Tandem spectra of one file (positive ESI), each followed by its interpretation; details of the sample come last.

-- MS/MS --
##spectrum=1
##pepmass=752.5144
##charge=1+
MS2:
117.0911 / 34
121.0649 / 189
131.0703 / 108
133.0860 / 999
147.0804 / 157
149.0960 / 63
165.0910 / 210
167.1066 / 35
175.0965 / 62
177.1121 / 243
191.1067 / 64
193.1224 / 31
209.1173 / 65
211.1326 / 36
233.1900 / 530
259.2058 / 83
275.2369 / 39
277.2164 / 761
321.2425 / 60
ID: Tentatively CC(C)(C)CC(C)(C)c1ccc(OCCOCCOCCOCCOCCOCCOCCOCCOCCOCCOCCOCCO)cc1 or a related isomer (C38H70O13, [M+NH4]+). (p = 0.51). Observed at 12.7 min.
Structure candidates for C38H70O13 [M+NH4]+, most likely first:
0.32 CC(C)(C)CC(C)(C)c1ccc(OCCOCCOCCOCCOCCOCCOCCOCCOCCOCCOCCOCCO)cc1
0.17 CCCCCCCCc1ccc(OCCOCCOCCOCCOCCOCCOCCOCCOCCOCCOCCOCCO)cc1
0.51 other
Peaks:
121.0649: C8H9O+
131.0703: C6H11O3+
133.0860: C6H13O3+
147.0804: C10H11O+
149.0960: C10H13O+
165.0910: C10H13O2+
175.0965: C8H15O4+
177.1121: C8H17O4+
191.1067: C12H15O2+
209.1173: C12H17O3+
233.1900: C16H25O+
259.2058: C18H27O+
277.2164: C18H29O2+
321.2425: C20H33O3+

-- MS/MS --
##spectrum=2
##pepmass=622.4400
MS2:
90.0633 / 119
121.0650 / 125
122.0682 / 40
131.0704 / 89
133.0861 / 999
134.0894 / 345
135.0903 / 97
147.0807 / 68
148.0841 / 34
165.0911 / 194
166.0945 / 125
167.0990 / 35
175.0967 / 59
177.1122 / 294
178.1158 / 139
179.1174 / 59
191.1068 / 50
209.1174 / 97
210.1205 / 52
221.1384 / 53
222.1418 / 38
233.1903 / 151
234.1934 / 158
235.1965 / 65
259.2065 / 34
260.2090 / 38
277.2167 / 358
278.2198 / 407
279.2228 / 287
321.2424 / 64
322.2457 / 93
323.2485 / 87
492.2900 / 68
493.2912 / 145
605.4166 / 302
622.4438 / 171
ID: Best ion formula, uncertain: C32H62NO10+. What was isolated is the M+2 isotope of that ion. (p = 0.72). Observed at 13.4 min.

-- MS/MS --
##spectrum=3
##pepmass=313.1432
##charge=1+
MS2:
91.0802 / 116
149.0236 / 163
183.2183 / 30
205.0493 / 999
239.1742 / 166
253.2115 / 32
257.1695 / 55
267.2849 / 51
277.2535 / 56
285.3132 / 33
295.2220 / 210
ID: Best ion formula, uncertain: C19H21O4+. (p = 0.55). Observed at 12.8 min.
Peaks:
149.0236: C8H5O3+
205.0493: C11H9O4+

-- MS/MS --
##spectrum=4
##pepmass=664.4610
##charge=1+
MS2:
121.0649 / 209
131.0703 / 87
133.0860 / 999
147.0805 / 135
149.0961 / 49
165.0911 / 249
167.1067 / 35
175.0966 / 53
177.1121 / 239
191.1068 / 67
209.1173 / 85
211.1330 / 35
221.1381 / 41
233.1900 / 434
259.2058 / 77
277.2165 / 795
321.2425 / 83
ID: Tentatively Oxtoxynol-10, CC(C)(C)CC(C)(C)c1ccc(OCCOCCOCCOCCOCCOCCOCCOCCOCCOCCO)cc1 or a related isomer (C34H62O11, [M+NH4]+). Likely class: Benzene and substituted derivatives. (p = 0.51). Observed at 13.1 min.
Structure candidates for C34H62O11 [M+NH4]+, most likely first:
0.32 Oxtoxynol-10, CC(C)(C)CC(C)(C)c1ccc(OCCOCCOCCOCCOCCOCCOCCOCCOCCOCCO)cc1
0.09 CCCCCCCCc1ccc(OCCOCCOCCOCCOCCOCCOCCOCCOCCOCCO)cc1
0.03 CCCCCC(C)(C)c1ccc(OCCOCCOCCOCCOCCOCCOCCOCCOCCOCCO)cc1
0.56 other
Peaks:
121.0649: C8H9O+
131.0703: C6H11O3+
133.0860: C6H13O3+
147.0805: C10H11O+
149.0961: C10H13O+
165.0911: C10H13O2+
175.0966: C8H15O4+
177.1121: C8H17O4+
191.1068: C12H15O2+
209.1173: C12H17O3+
221.1381: C10H21O5+
233.1900: C16H25O+
259.2058: C18H27O+
277.2165: C18H29O2+
321.2425: C20H33O3+

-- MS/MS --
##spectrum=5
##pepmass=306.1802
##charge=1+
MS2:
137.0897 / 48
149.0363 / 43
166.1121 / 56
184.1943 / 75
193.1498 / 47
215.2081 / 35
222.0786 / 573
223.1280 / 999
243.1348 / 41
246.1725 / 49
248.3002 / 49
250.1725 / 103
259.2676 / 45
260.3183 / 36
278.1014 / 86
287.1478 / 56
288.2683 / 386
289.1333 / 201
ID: Best ion formula, uncertain: C16H24N3O3+. A better scan would help confirm this. Observed at 13.2 min.

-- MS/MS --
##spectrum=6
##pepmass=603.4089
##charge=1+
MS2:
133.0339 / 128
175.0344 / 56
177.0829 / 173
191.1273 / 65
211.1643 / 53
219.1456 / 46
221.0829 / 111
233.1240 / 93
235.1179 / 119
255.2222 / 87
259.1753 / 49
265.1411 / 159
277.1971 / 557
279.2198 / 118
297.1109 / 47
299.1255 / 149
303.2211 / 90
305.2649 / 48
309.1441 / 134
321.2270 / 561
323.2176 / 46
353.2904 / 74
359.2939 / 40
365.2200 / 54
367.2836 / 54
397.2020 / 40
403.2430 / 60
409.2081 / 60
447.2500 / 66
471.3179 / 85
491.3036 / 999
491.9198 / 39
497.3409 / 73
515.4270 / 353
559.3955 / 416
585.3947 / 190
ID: The ion is C32H59O10+. A better scan would help confirm this. Observed at 13.6 min.

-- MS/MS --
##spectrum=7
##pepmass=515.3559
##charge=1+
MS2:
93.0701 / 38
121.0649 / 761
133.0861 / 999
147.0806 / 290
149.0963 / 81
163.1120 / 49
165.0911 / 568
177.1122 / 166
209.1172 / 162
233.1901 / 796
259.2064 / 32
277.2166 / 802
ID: Tentatively CC(C)(C)CC(C)(C)c1ccc(OCCOCCOCCOCCOCCOCCOCCO)cc1 or a related isomer (C28H50O8, [M+H]+). Likely class: Benzene and substituted derivatives. (p = 0.52). Observed at 14.0 min.
Structure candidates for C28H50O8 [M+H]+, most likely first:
0.49 CC(C)(C)CC(C)(C)c1ccc(OCCOCCOCCOCCOCCOCCOCCO)cc1
0.03 CCCCCCCCc1ccc(OCCOCCOCCOCCOCCOCCOCCO)cc1
0.48 other
Peaks:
121.0649: C8H9O+
147.0806: C10H11O+
149.0963: C10H13O+
163.1120: C11H15O+
165.0911: C10H13O2+
209.1172: C12H17O3+
233.1901: C16H25O+
277.2166: C18H29O2+

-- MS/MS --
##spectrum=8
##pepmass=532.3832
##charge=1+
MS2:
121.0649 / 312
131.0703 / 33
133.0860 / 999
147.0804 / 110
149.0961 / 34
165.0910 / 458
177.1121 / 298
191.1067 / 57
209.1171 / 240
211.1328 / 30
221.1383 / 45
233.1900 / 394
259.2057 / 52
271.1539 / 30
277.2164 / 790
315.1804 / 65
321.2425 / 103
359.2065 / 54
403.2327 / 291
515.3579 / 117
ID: Tentatively CC(C)(C)CC(C)(C)c1ccc(OCCOCCOCCOCCOCCOCCOCCO)cc1 or a related isomer (C28H50O8, [M+NH4]+). Likely class: Benzene and substituted derivatives. (p = 0.52). Observed at 13.8 min.
Structure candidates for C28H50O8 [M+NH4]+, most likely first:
0.43 CC(C)(C)CC(C)(C)c1ccc(OCCOCCOCCOCCOCCOCCOCCO)cc1
0.57 other
Peaks:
121.0649: C8H9O+
147.0804: C10H11O+
165.0910: C10H13O2+
191.1067: C12H15O2+
209.1171: C12H17O3+
233.1900: C16H25O+
259.2057: C18H27O+
277.2164: C18H29O2+
315.1804: C16H27O6+
359.2065: C18H31O7+
403.2327: C20H35O8+
515.3579: C28H51O8+ (loss of NH3)

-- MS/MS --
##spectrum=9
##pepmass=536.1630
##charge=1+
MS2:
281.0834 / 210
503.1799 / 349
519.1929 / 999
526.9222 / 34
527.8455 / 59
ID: Likely siloxane background ion. A better scan would help confirm this. (p = 0.93). Observed at 13.5 min.

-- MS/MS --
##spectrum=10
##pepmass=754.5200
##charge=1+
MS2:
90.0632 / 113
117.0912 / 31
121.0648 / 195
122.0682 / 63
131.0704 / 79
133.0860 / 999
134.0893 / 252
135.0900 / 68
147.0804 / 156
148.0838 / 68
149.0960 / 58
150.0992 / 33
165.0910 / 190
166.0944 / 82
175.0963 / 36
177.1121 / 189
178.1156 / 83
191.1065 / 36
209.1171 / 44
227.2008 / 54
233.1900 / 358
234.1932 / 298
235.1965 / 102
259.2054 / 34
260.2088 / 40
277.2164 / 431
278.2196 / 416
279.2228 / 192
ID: Best ion formula, uncertain: C38H74NO13+. What was isolated is the M+2 isotope of that ion. (p = 0.64). Observed at 12.9 min.

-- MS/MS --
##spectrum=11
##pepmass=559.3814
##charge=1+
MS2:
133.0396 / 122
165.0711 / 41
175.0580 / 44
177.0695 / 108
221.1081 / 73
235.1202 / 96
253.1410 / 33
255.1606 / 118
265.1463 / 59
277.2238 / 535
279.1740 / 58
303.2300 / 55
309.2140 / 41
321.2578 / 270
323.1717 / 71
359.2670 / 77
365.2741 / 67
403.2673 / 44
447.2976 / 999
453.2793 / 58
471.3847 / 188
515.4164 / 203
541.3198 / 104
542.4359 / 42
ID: The ion is C30H55O9+. A better scan would help confirm this. Observed at 13.7 min.

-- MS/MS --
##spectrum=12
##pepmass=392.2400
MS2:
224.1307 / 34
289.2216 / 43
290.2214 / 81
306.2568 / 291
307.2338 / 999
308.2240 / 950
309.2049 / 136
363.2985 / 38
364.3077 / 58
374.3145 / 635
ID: Best ion formula, uncertain: C22H34NO5+. A better scan would help confirm this. Observed at 13.2 min.

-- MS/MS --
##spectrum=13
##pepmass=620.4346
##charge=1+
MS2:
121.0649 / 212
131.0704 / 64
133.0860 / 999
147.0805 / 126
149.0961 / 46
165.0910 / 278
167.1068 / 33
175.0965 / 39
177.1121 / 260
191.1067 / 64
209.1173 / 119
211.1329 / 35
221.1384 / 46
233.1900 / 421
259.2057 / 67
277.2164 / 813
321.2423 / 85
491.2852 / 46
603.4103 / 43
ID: Tentatively CCCCCCCCc1ccc(OCCOCCOCCOCCOCCOCCOCCOCCOCCO)cc1 or a related isomer (C32H58O10, [M+NH4]+). Likely class: Benzene and substituted derivatives. (p = 0.52). Observed at 13.3 min.
Structure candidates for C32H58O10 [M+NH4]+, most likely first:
0.30 Igepal CA, CC(C)(C)CC(C)(C)c1ccc(OCCOCCOCCOCCOCCOCCOCCOCCOCCO)cc1
0.14 CCCCCCCCc1ccc(OCCOCCOCCOCCOCCOCCOCCOCCOCCO)cc1
0.56 other
Peaks:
121.0649: C8H9O+
131.0704: C6H11O3+
133.0860: C6H13O3+
147.0805: C10H11O+
149.0961: C10H13O+
165.0910: C10H13O2+
177.1121: C8H17O4+
191.1067: C12H15O2+
209.1173: C12H17O3+
221.1384: C10H21O5+
233.1900: C16H25O+
259.2057: C18H27O+
277.2164: C18H29O2+
321.2423: C20H33O3+
491.2852: C24H43O10+
603.4103: C32H59O10+ (loss of NH3)

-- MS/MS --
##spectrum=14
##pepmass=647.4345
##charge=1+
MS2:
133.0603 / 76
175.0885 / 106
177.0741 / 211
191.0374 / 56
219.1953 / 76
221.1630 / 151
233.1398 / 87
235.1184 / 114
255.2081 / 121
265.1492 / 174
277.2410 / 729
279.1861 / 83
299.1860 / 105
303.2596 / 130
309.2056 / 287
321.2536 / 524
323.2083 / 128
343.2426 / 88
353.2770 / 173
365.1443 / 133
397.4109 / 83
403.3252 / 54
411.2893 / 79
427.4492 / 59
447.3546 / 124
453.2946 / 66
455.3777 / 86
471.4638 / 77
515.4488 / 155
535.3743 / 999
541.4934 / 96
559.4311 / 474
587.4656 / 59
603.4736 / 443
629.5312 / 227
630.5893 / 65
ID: The ion is C34H63O11+. A better scan would help confirm this. Much of the strong signal is not assigned to this ion. Observed at 13.4 min.

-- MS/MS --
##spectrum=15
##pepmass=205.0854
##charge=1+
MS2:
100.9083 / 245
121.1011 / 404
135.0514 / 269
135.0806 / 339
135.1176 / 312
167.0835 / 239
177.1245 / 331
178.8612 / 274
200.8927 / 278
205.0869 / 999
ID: The ion is C12H13O3+. A better scan would help confirm this. Observed at 13.9 min.

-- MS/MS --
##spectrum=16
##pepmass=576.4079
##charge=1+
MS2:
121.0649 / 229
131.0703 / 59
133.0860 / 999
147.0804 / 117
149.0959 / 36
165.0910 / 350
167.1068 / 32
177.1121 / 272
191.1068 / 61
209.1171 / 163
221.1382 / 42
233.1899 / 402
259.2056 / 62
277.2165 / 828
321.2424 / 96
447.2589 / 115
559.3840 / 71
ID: Tentatively Anapoe-X-114, CC(C)(C)CC(C)(C)c1ccc(OCCOCCOCCOCCOCCOCCOCCOCCO)cc1 or a related isomer (C30H54O9, [M+NH4]+). Likely class: Benzene and substituted derivatives. (p = 0.52). Observed at 13.6 min.
Structure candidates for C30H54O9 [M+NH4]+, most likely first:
0.36 Anapoe-X-114, CC(C)(C)CC(C)(C)c1ccc(OCCOCCOCCOCCOCCOCCOCCOCCO)cc1
0.64 other
Peaks:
121.0649: C8H9O+
131.0703: C6H11O3+
133.0860: C6H13O3+
147.0804: C10H11O+
165.0910: C10H13O2+
177.1121: C8H17O4+
191.1068: C12H15O2+
209.1171: C12H17O3+
221.1382: C10H21O5+
233.1899: C16H25O+
259.2056: C18H27O+
277.2165: C18H29O2+
447.2589: C22H39O9+
559.3840: C30H55O9+ (loss of NH3)

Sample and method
Species: Homo sapiens
MS platform: LTQ Orbitrap Velos
Preparation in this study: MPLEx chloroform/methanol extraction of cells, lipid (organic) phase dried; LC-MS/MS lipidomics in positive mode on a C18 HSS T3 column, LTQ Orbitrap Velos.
Time: 12 h
Method: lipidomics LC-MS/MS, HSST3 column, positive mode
Material: primary lung fibroblasts
Treatment: icMERS-CoV infection
Dataset: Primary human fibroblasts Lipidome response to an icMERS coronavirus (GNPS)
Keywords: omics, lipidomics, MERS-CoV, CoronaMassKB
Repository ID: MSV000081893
